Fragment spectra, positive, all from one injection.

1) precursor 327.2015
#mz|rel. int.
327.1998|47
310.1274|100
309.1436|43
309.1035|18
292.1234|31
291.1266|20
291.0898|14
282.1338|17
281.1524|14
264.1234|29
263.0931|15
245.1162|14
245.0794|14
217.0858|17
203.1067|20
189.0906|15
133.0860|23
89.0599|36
Ion formula probably C14H31O8+. Much of the strong signal is not assigned to this ion. RT = 192 s

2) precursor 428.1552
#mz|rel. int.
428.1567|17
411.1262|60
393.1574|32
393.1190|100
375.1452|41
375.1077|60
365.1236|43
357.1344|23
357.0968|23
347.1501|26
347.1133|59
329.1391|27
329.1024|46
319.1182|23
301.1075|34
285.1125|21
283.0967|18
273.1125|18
Likely formula C19H22O10 ([M+NH4]+, ion C19H26NO10+). RT = 188 s.
Fragment ions: 428.1567 C19H26NO10+ (precursor); 393.1190 C19H21O9+ loss of H2O + NH3; 375.1077 C19H19O8+ loss of 2 H2O + NH3; 365.1236 C18H21O8+ loss of CH5NO2; 357.0968 C19H17O7+ loss of H9NO3; 347.1133 C18H19O7+ loss of CH7NO3; 329.1024 C18H17O6+ loss of CH9NO4; 319.1182 C17H19O6+; 301.1075 C17H17O5+; 285.1125 C17H17O4+; 283.0967 C17H15O4+; 273.1125 C16H17O4+

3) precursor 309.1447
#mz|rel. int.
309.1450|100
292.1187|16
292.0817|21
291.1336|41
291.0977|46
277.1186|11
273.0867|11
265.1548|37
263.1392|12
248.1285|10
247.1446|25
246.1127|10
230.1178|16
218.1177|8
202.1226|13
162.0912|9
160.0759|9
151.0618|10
The ion is C15H21N2O5+. This scan alone may not settle the call. RT = 180 s.
Fragment ions: 309.1450 C15H21N2O5+ (precursor); 292.1187 C15H18NO5+ loss of NH3; 291.1336 C15H19N2O4+ loss of H2O; 277.1186 C14H17N2O4+ loss of CH4O; 265.1548 C14H21N2O3+ loss of CO2; 263.1392 C14H19N2O3+ loss of CH2O2; 248.1285 C14H18NO3+ loss of CH3NO2; 247.1446 C14H19N2O2+ loss of CH2O3; 246.1127 C14H16NO3+ loss of CH5NO2; 230.1178 C14H16NO2+ loss of CH5NO3; 218.1177 C13H16NO2+ loss of C2H5NO3; 202.1226 C13H16NO+; 162.0912 C10H12NO+; 160.0759 C10H10NO+

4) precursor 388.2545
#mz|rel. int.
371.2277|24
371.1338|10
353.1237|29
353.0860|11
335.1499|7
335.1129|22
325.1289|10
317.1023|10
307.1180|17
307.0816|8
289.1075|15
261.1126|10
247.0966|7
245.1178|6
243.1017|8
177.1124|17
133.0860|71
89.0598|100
[M+NH4]+ of C16H34O9; best candidate, uncertain: Octaethylene glycol, OCCOCCOCCOCCOCCOCCOCCOCCO. RT = 194 s.
Fragment ions: 371.2277 C16H35O9+ loss of NH3; 177.1124 C8H17O4+; 133.0860 C6H13O3+; 89.0598 C4H9O2+
Ranked candidates for C16H34O9 [M+NH4]+: Octaethylene glycol, OCCOCCOCCOCCOCCOCCOCCOCCO: 0.60; none of these: 0.40

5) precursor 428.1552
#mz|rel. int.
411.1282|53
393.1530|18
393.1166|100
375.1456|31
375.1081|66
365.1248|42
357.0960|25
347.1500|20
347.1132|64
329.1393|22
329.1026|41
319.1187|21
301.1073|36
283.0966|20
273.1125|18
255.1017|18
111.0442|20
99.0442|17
Likely formula C19H22O10 ([M+NH4]+, ion C19H26NO10+). RT = 174 s.
Fragment ions: 411.1282 C19H23O10+ loss of NH3; 375.1081 C19H19O8+ loss of 2 H2O + NH3; 347.1132 C18H19O7+ loss of CH7NO3; 329.1026 C18H17O6+ loss of CH9NO4; 319.1187 C17H19O6+; 301.1073 C17H17O5+; 283.0966 C17H15O4+; 273.1125 C16H17O4+; 255.1017 C16H15O3+; 111.0442 C6H7O2+; 99.0442 C5H7O2+

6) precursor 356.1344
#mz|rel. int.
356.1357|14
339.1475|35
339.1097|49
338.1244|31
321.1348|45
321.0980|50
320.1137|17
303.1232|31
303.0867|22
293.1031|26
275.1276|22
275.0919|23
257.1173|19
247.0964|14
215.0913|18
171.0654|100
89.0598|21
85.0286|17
Ion formula probably C16H22NO8+. RT = 185 s.
Fragment ions: 356.1357 C16H22NO8+ (precursor); 338.1244 C16H20NO7+ loss of H2O; 321.0980 C16H17O7+ loss of H2O + NH3; 320.1137 C16H18NO6+ loss of 2 H2O; 303.0867 C16H15O6+ loss of 2 H2O + NH3; 293.1031 C15H17O6+ loss of CH5NO2; 275.0919 C15H15O5+ loss of CH7NO3; 247.0964 C14H15O4+; 215.0913 C10H15O5+; 171.0654 C8H11O4+; 89.0598 C4H9O2+; 85.0286 C4H5O2+

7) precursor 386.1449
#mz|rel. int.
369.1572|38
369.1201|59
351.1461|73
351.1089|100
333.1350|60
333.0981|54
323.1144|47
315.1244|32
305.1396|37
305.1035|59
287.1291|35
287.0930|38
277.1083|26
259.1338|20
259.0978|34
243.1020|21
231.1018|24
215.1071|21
Likely formula C17H20O9 ([M+NH4]+, ion C17H24NO9+). RT = 202 s

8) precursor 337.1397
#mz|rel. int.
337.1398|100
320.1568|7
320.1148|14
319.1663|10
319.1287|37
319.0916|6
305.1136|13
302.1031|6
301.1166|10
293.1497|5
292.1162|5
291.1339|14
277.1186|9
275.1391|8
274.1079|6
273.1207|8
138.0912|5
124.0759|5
Likely formula C16H20N2O6 ([M+H]+, ion C16H21N2O6+). RT = 173 s.
Fragment ions: 337.1398 C16H21N2O6+ (precursor); 319.1287 C16H19N2O5+ loss of H2O; 305.1136 C15H17N2O5+ loss of CH4O; 302.1031 C16H16NO5+ loss of H2O + NH3; 293.1497 C15H21N2O4+ loss of CO2; 291.1339 C15H19N2O4+ loss of CH2O2; 277.1186 C14H17N2O4+ loss of C2H4O2; 275.1391 C15H19N2O3+ loss of CH2O3; 274.1079 C15H16NO4+ loss of CH5NO2; 273.1207 C12H19NO6+•; 138.0912 C8H12NO+; 124.0759 C7H10NO+

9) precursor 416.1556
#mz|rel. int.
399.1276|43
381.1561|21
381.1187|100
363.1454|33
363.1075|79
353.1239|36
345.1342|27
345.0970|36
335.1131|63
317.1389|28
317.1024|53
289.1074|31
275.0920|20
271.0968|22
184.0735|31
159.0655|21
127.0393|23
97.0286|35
Losses from the precursor: H2O + NH3 to 381.1187. Formula candidates: C18H26NO10+ (77% of fragment height). Under C18H26NO10+: fragment formulas: 381.1187 C18H21O9+, 363.1075 C18H19O8+, 353.1239 C17H21O8+, 345.0970 C18H17O7+, 335.1131 C17H19O7+, 317.1024 C17H17O6+, 289.1074 C16H17O5+, 275.0920 C15H15O5+, 271.0968 C16H15O4+, 159.0655 C7H11O4+, 127.0393 C6H7O3+, 97.0286 C5H5O2+. RT = 173 s

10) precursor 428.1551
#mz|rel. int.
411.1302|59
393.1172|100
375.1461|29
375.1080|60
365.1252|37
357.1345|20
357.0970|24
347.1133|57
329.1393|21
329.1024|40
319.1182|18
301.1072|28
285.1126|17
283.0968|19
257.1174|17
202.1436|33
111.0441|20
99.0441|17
The ion is C19H26NO10+. RT = 166 s.
Fragment ions: 411.1302 C19H23O10+ loss of NH3; 375.1080 C19H19O8+ loss of 2 H2O + NH3; 357.0970 C19H17O7+ loss of H9NO3; 347.1133 C18H19O7+ loss of CH7NO3; 329.1024 C18H17O6+ loss of CH9NO4; 319.1182 C17H19O6+; 301.1072 C17H17O5+; 285.1126 C17H17O4+; 283.0968 C17H15O4+; 257.1174 C16H17O3+; 202.1436 C10H20NO3+; 111.0441 C6H7O2+; 99.0441 C5H7O2+

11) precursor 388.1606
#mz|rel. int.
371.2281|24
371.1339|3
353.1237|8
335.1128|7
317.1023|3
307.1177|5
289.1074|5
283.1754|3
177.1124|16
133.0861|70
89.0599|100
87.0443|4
Likely formula C17H22O9 ([M+NH4]+, ion C17H26NO9+). RT = 199 s.
Fragment ions: 353.1237 C17H21O8+ loss of H2O + NH3; 335.1128 C17H19O7+ loss of 2 H2O + NH3; 307.1177 C16H19O6+ loss of CH7NO3; 289.1074 C16H17O5+ loss of CH9NO4; 177.1124 C8H17O4+; 133.0861 C6H13O3+; 89.0599 C4H9O2+; 87.0443 C4H7O2+

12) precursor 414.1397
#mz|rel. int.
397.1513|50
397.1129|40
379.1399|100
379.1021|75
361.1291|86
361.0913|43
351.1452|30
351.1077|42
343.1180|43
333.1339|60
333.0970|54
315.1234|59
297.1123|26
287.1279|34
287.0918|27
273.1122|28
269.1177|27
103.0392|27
Likely formula C18H20O10 ([M+NH4]+, ion C18H24NO10+). RT = 199 s.
Fragment ions: 397.1129 C18H21O10+ loss of NH3; 379.1021 C18H19O9+ loss of H2O + NH3; 361.0913 C18H17O8+ loss of 2 H2O + NH3; 351.1077 C17H19O8+ loss of CH5NO2; 333.0970 C17H17O7+ loss of CH7NO3; 287.1279 C17H19O4+; 287.0918 C16H15O5+; 273.1122 C16H17O4+; 269.1177 C17H17O3+; 103.0392 C4H7O3+

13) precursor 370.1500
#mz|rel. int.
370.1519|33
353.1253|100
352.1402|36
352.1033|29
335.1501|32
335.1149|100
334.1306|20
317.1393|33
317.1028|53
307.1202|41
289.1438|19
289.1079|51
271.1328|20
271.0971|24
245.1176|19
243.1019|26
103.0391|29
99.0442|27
The ion is C17H24NO8+. RT = 182 s

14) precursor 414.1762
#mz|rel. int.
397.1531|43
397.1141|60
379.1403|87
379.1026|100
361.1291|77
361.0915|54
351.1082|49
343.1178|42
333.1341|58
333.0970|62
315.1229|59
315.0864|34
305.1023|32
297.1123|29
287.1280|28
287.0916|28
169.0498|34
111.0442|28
Likely formula C19H24O9 ([M+NH4]+, ion C19H28NO9+). RT = 177 s.
Fragment ions: 379.1403 C19H23O8+ loss of H2O + NH3; 361.1291 C19H21O7+ loss of 2 H2O + NH3; 351.1082 C17H19O8+ loss of C2H9NO; 343.1178 C19H19O6+ loss of H9NO3; 333.1341 C18H21O6+ loss of CH7NO3; 333.0970 C17H17O7+ loss of C2H11NO2; 315.1229 C18H19O5+ loss of CH9NO4; 315.0864 C17H15O6+ loss of C2H13NO3; 305.1023 C16H17O6+; 297.1123 C18H17O4+; 287.1280 C17H19O4+; 287.0916 C16H15O5+; 169.0498 C8H9O4+; 111.0442 C6H7O2+

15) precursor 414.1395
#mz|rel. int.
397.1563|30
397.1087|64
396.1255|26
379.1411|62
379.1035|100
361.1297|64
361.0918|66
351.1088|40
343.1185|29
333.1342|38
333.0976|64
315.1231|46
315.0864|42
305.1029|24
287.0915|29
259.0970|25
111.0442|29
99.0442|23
Likely formula C18H20O10 ([M+NH4]+, ion C18H24NO10+). RT = 156 s.
Fragment ions: 379.1035 C18H19O9+ loss of H2O + NH3; 361.0918 C18H17O8+ loss of 2 H2O + NH3; 351.1088 C17H19O8+ loss of CH5NO2; 333.0976 C17H17O7+ loss of CH7NO3; 315.0864 C17H15O6+ loss of CH9NO4; 305.1029 C16H17O6+; 287.0915 C16H15O5+; 259.0970 C15H15O4+; 111.0442 C6H7O2+; 99.0442 C5H7O2+

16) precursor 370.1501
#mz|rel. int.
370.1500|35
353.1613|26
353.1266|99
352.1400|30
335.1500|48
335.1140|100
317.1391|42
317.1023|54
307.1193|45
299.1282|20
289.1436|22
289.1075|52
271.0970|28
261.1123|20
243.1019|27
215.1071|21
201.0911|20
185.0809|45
The ion is C17H24NO8+. RT = 198 s.
Fragment ions: 370.1500 C17H24NO8+ (precursor); 352.1400 C17H22NO7+ loss of H2O; 317.1023 C17H17O6+ loss of 2 H2O + NH3; 289.1075 C16H17O5+ loss of CH7NO3; 271.0970 C16H15O4+ loss of CH9NO4; 261.1123 C15H17O4+; 243.1019 C15H15O3+; 215.1071 C14H15O2+; 201.0911 C13H13O2+; 185.0809 C9H13O4+

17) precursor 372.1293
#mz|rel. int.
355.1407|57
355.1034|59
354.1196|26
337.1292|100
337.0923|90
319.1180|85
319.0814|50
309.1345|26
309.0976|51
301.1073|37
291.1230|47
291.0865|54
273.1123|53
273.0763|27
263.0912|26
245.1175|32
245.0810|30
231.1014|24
The ion is C16H22NO9+. RT = 165 s.
Fragment ions: 355.1034 C16H19O9+ loss of NH3; 354.1196 C16H20NO8+ loss of H2O; 337.0923 C16H17O8+ loss of H2O + NH3; 319.0814 C16H15O7+ loss of 2 H2O + NH3; 309.0976 C15H17O7+ loss of CH5NO2; 291.0865 C15H15O6+ loss of CH7NO3; 273.0763 C15H13O5+ loss of CH9NO4; 263.0912 C14H15O5+; 245.1175 C15H17O3+; 245.0810 C14H13O4+; 231.1014 C14H15O3+

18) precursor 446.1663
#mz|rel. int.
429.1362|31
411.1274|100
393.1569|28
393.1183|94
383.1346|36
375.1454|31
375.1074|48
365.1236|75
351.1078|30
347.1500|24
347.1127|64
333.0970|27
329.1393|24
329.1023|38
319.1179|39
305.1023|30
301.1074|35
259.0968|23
Likely formula C19H24O11 ([M+NH4]+, ion C19H28NO11+). RT = 199 s.
Fragment ions: 393.1183 C19H21O9+ loss of 2 H2O + NH3; 383.1346 C18H23O9+ loss of CH5NO2; 375.1074 C19H19O8+ loss of H9NO3; 365.1236 C18H21O8+ loss of CH7NO3; 351.1078 C17H19O8+ loss of C2H9NO3; 347.1127 C18H19O7+ loss of CH9NO4; 333.0970 C17H17O7+; 329.1023 C18H17O6+; 319.1179 C17H19O6+; 305.1023 C16H17O6+; 301.1074 C17H17O5+

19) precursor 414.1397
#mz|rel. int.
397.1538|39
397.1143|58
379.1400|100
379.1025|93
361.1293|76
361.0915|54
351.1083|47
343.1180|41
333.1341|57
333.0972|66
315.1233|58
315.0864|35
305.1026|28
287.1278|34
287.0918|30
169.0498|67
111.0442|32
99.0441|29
Likely formula C18H20O10 ([M+NH4]+, ion C18H24NO10+). RT = 180 s.
Fragment ions: 397.1143 C18H21O10+ loss of NH3; 379.1025 C18H19O9+ loss of H2O + NH3; 361.0915 C18H17O8+ loss of 2 H2O + NH3; 351.1083 C17H19O8+ loss of CH5NO2; 333.0972 C17H17O7+ loss of CH7NO3; 315.0864 C17H15O6+ loss of CH9NO4; 305.1026 C16H17O6+; 287.1278 C17H19O4+; 287.0918 C16H15O5+; 169.0498 C8H9O4+; 111.0442 C6H7O2+; 99.0441 C5H7O2+

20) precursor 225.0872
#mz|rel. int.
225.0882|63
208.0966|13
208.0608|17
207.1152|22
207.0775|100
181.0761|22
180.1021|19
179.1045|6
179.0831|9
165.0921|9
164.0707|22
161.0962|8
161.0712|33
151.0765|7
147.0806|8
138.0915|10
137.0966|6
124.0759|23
Likely formula C10H12N2O4 ([M+H]+, ion C10H13N2O4+). RT = 183 s.
Fragment ions: 225.0882 C10H13N2O4+ (precursor); 208.0608 C10H10NO4+ loss of NH3; 207.0775 C10H11N2O3+ loss of H2O; 164.0707 C9H10NO2+ loss of CH3NO2; 161.0712 C9H9N2O+ loss of CH2O2 + H2O; 151.0765 C9H11O2+ loss of CH2N2O2; 138.0915 C8H12NO+ loss of C2HNO3; 137.0966 C9H13O+ loss of CN2O3; 124.0759 C7H10NO+

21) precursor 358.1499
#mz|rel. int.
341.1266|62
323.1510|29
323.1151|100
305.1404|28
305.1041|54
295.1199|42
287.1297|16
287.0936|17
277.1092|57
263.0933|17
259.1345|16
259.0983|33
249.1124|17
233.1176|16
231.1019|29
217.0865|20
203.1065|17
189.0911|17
The ion is C16H24NO8+. This scan alone may not settle the call. RT = 201 s

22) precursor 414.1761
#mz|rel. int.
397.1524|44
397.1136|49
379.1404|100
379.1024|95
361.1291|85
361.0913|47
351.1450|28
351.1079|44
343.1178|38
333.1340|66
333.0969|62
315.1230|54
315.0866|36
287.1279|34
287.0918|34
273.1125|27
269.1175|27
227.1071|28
Likely formula C19H24O9 ([M+NH4]+, ion C19H28NO9+). RT = 190 s.
Fragment ions: 361.1291 C19H21O7+ loss of 2 H2O + NH3; 351.1450 C18H23O7+ loss of CH5NO2; 351.1079 C17H19O8+ loss of C2H9NO; 343.1178 C19H19O6+ loss of H9NO3; 333.1340 C18H21O6+ loss of CH7NO3; 333.0969 C17H17O7+ loss of C2H11NO2; 315.1230 C18H19O5+ loss of CH9NO4; 315.0866 C17H15O6+ loss of C2H13NO3; 287.1279 C17H19O4+; 287.0918 C16H15O5+; 273.1125 C16H17O4+; 269.1175 C17H17O3+; 227.1071 C15H15O2+

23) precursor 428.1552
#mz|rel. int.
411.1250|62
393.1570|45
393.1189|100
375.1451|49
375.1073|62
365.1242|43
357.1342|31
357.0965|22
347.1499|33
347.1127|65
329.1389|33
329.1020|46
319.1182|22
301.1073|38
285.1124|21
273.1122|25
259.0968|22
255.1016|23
Likely formula C19H22O10 ([M+NH4]+, ion C19H26NO10+). RT = 200 s.
Fragment ions: 393.1189 C19H21O9+ loss of H2O + NH3; 375.1073 C19H19O8+ loss of 2 H2O + NH3; 365.1242 C18H21O8+ loss of CH5NO2; 357.0965 C19H17O7+ loss of H9NO3; 347.1127 C18H19O7+ loss of CH7NO3; 329.1020 C18H17O6+ loss of CH9NO4; 319.1182 C17H19O6+; 301.1073 C17H17O5+; 285.1124 C17H17O4+; 273.1122 C16H17O4+; 259.0968 C15H15O4+; 255.1016 C16H15O3+

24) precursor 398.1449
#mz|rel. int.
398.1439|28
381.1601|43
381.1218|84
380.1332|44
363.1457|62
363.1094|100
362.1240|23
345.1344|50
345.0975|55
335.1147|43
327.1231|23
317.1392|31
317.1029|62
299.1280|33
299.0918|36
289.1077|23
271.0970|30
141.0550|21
The ion is C18H24NO9+. RT = 177 s

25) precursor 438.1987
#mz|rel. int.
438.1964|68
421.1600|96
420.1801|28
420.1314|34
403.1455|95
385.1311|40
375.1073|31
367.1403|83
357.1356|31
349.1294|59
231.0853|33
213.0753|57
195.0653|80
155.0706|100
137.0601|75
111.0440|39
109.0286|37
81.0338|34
Ion formula probably C18H32NO11+. This scan alone may not settle the call. RT = 197 s.
Fragment ions: 438.1964 C18H32NO11+ (precursor); 367.1403 C18H23O8+ loss of H9NO3; 349.1294 C18H21O7+ loss of H11NO4; 213.0753 C10H13O5+; 195.0653 C10H11O4+; 155.0706 C8H11O3+; 137.0601 C8H9O2+; 111.0440 C6H7O2+; 109.0286 C6H5O2+; 81.0338 C5H5O+

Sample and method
Source given for the study: Ocean Environmental Samples
MS platform: Q Exactive
Run details: method: Q Exactive
Project: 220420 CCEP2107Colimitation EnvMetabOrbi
